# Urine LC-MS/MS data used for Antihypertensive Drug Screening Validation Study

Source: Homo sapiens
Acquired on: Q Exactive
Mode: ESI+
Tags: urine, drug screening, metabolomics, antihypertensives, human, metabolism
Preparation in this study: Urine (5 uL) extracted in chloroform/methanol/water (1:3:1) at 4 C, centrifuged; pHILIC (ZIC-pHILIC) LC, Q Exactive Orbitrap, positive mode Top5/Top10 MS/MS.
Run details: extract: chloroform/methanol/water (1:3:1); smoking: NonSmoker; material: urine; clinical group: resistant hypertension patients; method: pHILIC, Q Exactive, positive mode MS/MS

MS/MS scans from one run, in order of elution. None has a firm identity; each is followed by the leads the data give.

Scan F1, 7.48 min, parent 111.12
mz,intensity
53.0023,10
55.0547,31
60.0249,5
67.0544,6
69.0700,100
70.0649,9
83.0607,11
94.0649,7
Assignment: No confident formula. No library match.

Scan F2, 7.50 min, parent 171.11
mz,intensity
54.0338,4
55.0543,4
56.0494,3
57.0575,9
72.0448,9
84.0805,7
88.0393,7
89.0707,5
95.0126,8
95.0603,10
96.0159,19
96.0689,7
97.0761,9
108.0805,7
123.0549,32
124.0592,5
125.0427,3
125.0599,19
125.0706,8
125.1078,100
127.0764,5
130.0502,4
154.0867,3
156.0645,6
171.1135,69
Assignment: Low-mass fragments fit 125.0706 C6H9N2O+, 97.0761 C5H9N2+, 95.0603 C5H7N2+, 89.0707 C3H9N2O+. No confident formula. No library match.

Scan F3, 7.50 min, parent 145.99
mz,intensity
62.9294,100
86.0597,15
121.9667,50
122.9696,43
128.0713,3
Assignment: Reads as inorganic or metal-containing ion. Estimated probability 0.80.

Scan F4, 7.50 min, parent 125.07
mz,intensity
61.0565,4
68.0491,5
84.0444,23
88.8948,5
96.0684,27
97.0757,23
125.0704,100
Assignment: Low-mass fragments fit 97.0757 C5H9N2+, 84.0444 C4H6NO+, 68.0491 C4H6N+. Commonly read as 84.0444 (glutamate or glutamine fragment), though other structures fit. No confident formula. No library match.

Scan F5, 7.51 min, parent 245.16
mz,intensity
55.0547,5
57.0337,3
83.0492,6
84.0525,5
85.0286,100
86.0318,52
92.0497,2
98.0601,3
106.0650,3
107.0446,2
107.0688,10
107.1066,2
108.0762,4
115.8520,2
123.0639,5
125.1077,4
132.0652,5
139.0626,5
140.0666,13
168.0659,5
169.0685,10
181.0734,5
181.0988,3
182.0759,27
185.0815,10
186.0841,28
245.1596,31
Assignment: Low-mass fragments fit 132.0652 C5H10NO3+. No confident formula. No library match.

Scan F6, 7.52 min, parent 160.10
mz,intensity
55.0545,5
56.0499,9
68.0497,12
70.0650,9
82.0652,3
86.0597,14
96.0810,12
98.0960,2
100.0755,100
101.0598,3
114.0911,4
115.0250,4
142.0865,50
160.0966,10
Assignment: No confident formula. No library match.

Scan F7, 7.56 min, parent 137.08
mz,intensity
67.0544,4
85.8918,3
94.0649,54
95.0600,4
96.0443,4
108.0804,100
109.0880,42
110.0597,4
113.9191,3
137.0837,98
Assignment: Low-mass fragments fit 94.0649 C6H8N+. No confident formula. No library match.

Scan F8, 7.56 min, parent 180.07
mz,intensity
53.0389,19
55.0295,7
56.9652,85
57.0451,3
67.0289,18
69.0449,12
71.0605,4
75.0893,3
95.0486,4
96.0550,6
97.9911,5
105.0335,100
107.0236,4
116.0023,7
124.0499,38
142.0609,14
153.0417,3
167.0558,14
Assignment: No confident formula. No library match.

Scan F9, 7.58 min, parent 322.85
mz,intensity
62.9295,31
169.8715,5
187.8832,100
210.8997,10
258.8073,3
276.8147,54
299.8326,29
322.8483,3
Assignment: Reads as inorganic or metal-containing ion. Estimated probability 0.80.

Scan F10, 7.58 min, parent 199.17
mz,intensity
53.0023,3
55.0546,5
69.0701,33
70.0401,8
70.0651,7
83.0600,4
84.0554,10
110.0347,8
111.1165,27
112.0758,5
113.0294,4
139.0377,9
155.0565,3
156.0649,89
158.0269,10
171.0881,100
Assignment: Low-mass fragments fit 111.1165 C8H15+, 69.0701 C5H9+, 55.0546 C4H7+. No confident formula. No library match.

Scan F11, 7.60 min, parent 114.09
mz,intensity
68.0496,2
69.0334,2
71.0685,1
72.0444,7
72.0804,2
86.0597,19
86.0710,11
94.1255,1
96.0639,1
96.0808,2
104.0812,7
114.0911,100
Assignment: Low-mass fragments fit 96.0808 C6H10N+, 86.0710 C3H8N3+, 86.0597 C4H8NO+, 72.0804 C4H10N+, 72.0444 C3H6NO+, 69.0334 C4H5O+, 68.0496 C4H6N+. No confident formula. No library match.

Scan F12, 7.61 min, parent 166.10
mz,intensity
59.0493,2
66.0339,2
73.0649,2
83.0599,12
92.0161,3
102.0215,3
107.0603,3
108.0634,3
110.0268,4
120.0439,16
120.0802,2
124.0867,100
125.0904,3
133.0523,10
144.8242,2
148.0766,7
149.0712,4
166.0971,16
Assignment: No confident formula. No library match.

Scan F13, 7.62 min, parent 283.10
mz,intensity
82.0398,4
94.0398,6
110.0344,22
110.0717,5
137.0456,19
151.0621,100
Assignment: Low-mass fragments fit 110.0344 C4H4N3O+, 94.0398 C4H4N3+. No confident formula. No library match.

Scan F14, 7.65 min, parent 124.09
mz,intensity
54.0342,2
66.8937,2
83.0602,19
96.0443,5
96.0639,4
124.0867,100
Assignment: No confident formula. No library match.

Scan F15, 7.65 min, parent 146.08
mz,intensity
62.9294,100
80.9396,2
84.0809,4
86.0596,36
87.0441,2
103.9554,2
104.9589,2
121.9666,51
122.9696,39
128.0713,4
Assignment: Low-mass fragments fit 86.0596 C4H8NO+. No confident formula. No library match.
